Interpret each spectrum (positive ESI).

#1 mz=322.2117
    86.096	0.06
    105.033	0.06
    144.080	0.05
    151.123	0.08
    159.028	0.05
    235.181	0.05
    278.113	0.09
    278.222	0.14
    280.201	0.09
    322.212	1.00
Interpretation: Likely formula C17H27N3O3 ([M+H]+, ion C17H28N3O3+). Estimated probability 0.73. RT 1.5 min.
Annotated peaks: 86.096 C5H12N+; 105.033 C7H5O+; 144.080 C10H10N+; 151.123 C9H15N2+; 235.181 C14H23N2O+ (loss of C3H5NO2); 278.222 C16H28N3O+ (loss of CO2); 280.201 C15H26N3O2+ (loss of C2H2O); 322.212 precursor

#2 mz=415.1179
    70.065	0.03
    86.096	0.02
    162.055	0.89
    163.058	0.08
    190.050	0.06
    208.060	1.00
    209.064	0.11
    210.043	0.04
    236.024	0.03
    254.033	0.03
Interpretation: The ion at 208.060 would be the monomer if this is a proton-bound dimer. Tentative formulas, best first: C17H23N2O8S+, score 0.22. RT 1.5 min.

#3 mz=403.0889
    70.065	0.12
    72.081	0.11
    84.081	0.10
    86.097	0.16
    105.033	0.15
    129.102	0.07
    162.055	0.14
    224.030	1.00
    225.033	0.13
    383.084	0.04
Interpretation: Low-mass fragments fit 86.097 C5H12N+, 84.081 C5H10N+, 72.081 C4H10N+, 70.065 C4H8N+. Possible markers: 86.097 (leucine or isoleucine immonium). Tentative formulas, best first: C18H19N4O3S2+, score 0.28. RT 1.5 min.

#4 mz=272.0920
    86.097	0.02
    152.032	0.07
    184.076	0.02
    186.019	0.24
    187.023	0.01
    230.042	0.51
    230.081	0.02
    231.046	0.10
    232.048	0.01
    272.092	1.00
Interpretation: Ion formula C10H19NNaO4S+; adduct and structure open. Another ion of the same compound would help confirm this. RT 1.6 min.

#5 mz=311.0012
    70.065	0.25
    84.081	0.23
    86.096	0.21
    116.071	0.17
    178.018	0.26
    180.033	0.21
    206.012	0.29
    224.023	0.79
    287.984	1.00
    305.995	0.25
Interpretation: Low-mass fragments fit 86.096 C5H12N+, 84.081 C5H10N+, 70.065 C4H8N+. Possible markers: 86.096 (leucine or isoleucine immonium), 84.081 (lysine or pipecolate immonium), 70.065 (proline immonium). RT 1.4 min.

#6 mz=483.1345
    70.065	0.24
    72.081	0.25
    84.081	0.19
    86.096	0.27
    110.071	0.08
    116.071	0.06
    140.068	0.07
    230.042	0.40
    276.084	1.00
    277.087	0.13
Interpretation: Low-mass fragments fit 116.071 C5H10NO2+, 86.096 C5H12N+, 84.081 C5H10N+, 72.081 C4H10N+, 70.065 C4H8N+. Possible markers: 86.096 (leucine or isoleucine immonium), 84.081 (lysine or pipecolate immonium), 70.065 (proline immonium). RT 1.7 min.

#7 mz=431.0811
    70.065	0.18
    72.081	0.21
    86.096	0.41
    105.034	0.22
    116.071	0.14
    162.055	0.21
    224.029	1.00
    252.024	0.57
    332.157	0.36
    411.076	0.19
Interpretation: Neutral losses: HF to 411.076. Low-mass fragments fit 116.071 C5H10NO2+, 86.096 C5H12N+, 72.081 C4H10N+, 70.065 C4H8N+. Possible markers: 86.096 (leucine or isoleucine immonium), 70.065 (proline immonium). RT 1.6 min.

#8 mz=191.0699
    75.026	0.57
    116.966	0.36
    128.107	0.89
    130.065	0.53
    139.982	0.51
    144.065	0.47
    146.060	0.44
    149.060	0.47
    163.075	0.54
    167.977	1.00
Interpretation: Ion formula C11H11O3+; adduct and structure open. Another ion of the same compound would help confirm this. Much of the strong signal is not assigned to this ion. RT 1.2 min.

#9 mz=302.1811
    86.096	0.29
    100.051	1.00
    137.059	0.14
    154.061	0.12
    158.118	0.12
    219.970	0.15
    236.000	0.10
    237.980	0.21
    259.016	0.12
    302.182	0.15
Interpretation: Low-mass fragments fit 86.096 C5H12N+. Possible markers: 86.096 (leucine or isoleucine immonium). RT 1.7 min.

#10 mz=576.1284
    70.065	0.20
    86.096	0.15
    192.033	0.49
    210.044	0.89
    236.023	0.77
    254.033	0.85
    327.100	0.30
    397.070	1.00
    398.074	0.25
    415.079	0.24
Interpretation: Low-mass fragments fit 86.096 C5H12N+, 70.065 C4H8N+. Possible markers: 86.096 (leucine or isoleucine immonium), 70.065 (proline immonium). RT 1.5 min.

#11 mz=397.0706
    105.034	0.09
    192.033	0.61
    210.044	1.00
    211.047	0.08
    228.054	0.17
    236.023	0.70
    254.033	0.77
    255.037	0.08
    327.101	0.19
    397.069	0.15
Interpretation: Tentative formulas, best first: C16H17N2O8S+, score 0.27. RT 1.5 min.

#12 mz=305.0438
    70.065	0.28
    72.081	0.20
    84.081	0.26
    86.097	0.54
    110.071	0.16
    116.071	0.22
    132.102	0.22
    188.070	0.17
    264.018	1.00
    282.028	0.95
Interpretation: Low-mass fragments fit 116.071 C5H10NO2+, 86.097 C5H12N+, 84.081 C5H10N+, 72.081 C4H10N+, 70.065 C4H8N+. Possible markers: 86.097 (leucine or isoleucine immonium), 84.081 (lysine or pipecolate immonium), 70.065 (proline immonium). RT 1.7 min.

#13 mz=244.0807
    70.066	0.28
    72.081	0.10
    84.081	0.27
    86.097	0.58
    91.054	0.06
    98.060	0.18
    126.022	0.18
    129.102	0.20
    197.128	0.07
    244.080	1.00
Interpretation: Low-mass fragments fit 91.054 C7H7+, 86.097 C5H12N+, 84.081 C5H10N+, 72.081 C4H10N+, 70.066 C4H8N+. Possible markers: 86.097 (leucine or isoleucine immonium), 84.081 (lysine or pipecolate immonium), 70.066 (proline immonium). Tentative formulas, best first: C10H14NO6+, score 0.38. RT 1.4 min.

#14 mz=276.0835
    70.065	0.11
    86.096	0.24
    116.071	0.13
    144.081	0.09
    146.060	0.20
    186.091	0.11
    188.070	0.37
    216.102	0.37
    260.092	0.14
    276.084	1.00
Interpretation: Likely formula C12H15NO5 ([M+Na]+, ion C12H15NNaO5+). Class: Carboxylic acids and derivatives. Another ion of the same compound would help confirm this. Estimated probability 0.91. RT 1.7 min.
Annotated peaks: 70.065 C4H8N+; 86.096 C5H12N+; 116.071 C5H10NO2+; 144.081 C10H10N+; 146.060 C9H8NO+; 188.070 C11H10NO2+ (loss of CH5NaO3); 276.084 precursor

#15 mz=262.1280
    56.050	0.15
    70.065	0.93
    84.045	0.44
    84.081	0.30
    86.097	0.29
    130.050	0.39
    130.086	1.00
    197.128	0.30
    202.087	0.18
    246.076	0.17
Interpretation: Likely formula C11H19NO6 ([M+H]+, ion C11H20NO6+). Estimated probability 0.79. RT 1.4 min.
Annotated peaks: 56.050 C3H6N+; 70.065 C4H8N+; 84.045 C4H6NO+; 84.081 C5H10N+; 86.097 C5H12N+; 130.050 C5H8NO3+; 130.086 C6H12NO2+

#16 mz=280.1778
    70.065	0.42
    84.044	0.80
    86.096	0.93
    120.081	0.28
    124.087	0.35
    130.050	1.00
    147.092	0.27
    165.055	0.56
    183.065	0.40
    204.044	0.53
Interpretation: Low-mass fragments fit 147.092 C9H11N2+, 120.081 C8H10N+, 86.096 C5H12N+, 70.065 C4H8N+. Possible markers: 120.081 (phenylalanine immonium), 86.096 (leucine or isoleucine immonium), 70.065 (proline immonium). RT 1.4 min.

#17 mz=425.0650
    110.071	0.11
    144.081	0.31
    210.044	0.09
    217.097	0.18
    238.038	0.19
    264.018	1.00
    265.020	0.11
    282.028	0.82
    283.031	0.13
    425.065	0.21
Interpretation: Low-mass fragments fit 144.081 C10H10N+. RT 1.6 min.

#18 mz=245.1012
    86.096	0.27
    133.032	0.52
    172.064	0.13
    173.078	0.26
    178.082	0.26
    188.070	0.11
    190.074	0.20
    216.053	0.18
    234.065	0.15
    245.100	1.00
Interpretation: Low-mass fragments fit 86.096 C5H12N+. Possible markers: 86.096 (leucine or isoleucine immonium). RT 1.1 min.

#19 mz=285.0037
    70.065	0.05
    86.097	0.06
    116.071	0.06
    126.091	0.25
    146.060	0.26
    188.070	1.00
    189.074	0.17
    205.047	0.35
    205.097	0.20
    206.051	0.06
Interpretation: Tentative composition C9H10NaO7S+. Another ion of the same compound would help confirm this. Much of the strong signal is not assigned to this ion. RT 0.9 min.

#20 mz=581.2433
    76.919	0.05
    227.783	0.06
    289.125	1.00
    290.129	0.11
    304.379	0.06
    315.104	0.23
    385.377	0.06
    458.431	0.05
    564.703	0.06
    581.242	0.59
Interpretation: Tentative composition C24H38N4NaO11+. Another ion of the same compound would help confirm this. Estimated probability 0.66. RT 1.4 min.

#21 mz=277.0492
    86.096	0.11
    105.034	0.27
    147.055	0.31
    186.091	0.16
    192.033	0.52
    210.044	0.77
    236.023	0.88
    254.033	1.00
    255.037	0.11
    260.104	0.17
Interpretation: Low-mass fragments fit 86.096 C5H12N+. RT 1.5 min.

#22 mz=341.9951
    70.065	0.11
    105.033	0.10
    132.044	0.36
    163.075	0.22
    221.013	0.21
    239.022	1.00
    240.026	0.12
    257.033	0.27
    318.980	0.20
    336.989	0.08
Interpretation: Low-mass fragments fit 70.065 C4H8N+. RT 0.9 min.

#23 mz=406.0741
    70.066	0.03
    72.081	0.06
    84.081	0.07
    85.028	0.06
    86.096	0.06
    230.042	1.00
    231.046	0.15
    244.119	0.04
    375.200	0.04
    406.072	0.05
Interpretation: Likely formula C16H17NO10 ([M+Na]+, ion C16H17NNaO10+). Class: Organooxygen compounds. Another ion of the same compound would help confirm this. Estimated probability 0.89. RT 1.3 min.
Annotated peaks: 72.081 C4H10N+; 84.081 C5H10N+; 85.028 C4H5O2+; 86.096 C5H12N+; 230.042 C10H9NNaO4+; 406.072 precursor

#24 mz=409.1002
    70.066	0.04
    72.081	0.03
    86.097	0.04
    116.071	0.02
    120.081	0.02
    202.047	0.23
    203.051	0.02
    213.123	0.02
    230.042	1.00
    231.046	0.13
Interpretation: Tentative formulas, best first: C14H22N2O10P+, score 0.66. If right, neutral C14H21N2O10P, [M+H]+. If C14H22N2O10P+: fragment formulas: 230.042 C5H13NO7P+, 202.047 C4H13NO6P+. RT 1.5 min.

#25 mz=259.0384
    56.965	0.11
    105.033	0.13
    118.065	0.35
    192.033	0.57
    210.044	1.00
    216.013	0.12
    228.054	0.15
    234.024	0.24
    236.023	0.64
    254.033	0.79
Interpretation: Likely metal adduct ion. Estimated probability 0.66. RT 1.5 min.

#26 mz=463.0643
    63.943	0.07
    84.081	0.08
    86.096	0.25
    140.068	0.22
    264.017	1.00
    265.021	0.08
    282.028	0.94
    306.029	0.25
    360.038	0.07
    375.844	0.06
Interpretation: Low-mass fragments fit 86.096 C5H12N+, 84.081 C5H10N+. Possible markers: 86.096 (leucine or isoleucine immonium). RT 1.4 min.

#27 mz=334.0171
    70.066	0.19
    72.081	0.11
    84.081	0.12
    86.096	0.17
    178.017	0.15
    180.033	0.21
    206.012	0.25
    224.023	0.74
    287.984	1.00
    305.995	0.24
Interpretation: Low-mass fragments fit 86.096 C5H12N+, 84.081 C5H10N+, 72.081 C4H10N+, 70.066 C4H8N+. Possible markers: 86.096 (leucine or isoleucine immonium), 70.066 (proline immonium). RT 1.5 min.

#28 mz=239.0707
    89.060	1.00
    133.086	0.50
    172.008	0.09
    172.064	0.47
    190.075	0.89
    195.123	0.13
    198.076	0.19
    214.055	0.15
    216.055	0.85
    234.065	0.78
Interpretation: Low-mass fragments fit 89.060 C4H9O2+. Possible markers: 89.060 (polyethylene glycol unit). RT 1.1 min.

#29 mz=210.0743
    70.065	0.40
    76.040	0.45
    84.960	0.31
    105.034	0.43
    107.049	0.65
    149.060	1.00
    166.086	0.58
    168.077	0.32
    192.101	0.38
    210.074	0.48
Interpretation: Low-mass fragments fit 76.040 C2H6NO2+, 70.065 C4H8N+. Possible markers: 70.065 (proline immonium). RT 1.0 min.

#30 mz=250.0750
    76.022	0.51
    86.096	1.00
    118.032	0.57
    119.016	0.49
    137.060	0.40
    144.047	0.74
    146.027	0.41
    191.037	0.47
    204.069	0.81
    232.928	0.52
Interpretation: Tentative composition C9H16NO5S+. The call may need more than this one scan. Estimated probability 0.75. RT 1.2 min.
Chance of each structure for C9H15NO5S [M+H]+: 0.06 CC(=O)NC(CSCC(C)C(=O)O)C(=O)O; 0.05 3-[(2R)-2-acetamido-2-carboxyethyl]sulfanylbutanoic acid, CC(=O)NC(CSC(C)CC(=O)O)C(=O)O; 0.89 not listed
Annotated peaks: 76.022 C2H6NS+; 86.096 C5H12N+; 118.032 C4H8NOS+; 119.016 C4H7O2S+; 137.060 C8H9O2+; 144.047 C6H10NOS+; 146.027 C5H8NO2S+; 191.037 C7H11O4S+ (loss of C2H5NO); 204.069 C8H14NO3S+ (loss of CH2O2)

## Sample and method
Sample origin: Mus musculus
Mass spectrometer: Q Exactive
Study design: Male C57BL/6N mice were exposed to five days of sleep disruption followed by recovery sleep, and fecal metabolomes were compared with control mice at baseline and at days 2 and 4 of recovery. The study asks whether sleep disruption changes the fecal metabolome and microbiome.
Sample: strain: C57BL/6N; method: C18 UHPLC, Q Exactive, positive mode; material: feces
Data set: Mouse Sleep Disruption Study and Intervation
